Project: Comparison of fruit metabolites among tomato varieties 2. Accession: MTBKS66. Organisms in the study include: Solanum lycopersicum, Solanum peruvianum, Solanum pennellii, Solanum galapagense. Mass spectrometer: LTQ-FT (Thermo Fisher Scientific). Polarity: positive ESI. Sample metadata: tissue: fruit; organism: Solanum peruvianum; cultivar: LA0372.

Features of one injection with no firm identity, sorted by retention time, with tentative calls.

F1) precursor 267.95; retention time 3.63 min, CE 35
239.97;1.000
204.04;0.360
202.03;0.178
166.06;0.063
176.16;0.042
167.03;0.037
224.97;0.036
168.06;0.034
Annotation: Reads as inorganic or metal-containing ion. A better scan would help confirm this.

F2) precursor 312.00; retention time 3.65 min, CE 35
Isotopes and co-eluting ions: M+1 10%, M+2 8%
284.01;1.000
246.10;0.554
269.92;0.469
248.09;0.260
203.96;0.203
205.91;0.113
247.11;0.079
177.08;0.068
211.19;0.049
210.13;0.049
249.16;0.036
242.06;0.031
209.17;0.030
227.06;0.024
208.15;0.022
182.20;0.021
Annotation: Reads as inorganic or metal-containing ion. A better scan would help confirm this.

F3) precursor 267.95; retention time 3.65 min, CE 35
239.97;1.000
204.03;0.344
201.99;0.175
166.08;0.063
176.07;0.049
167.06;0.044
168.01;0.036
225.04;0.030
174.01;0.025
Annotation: Reads as inorganic or metal-containing ion. A better scan would help confirm this.
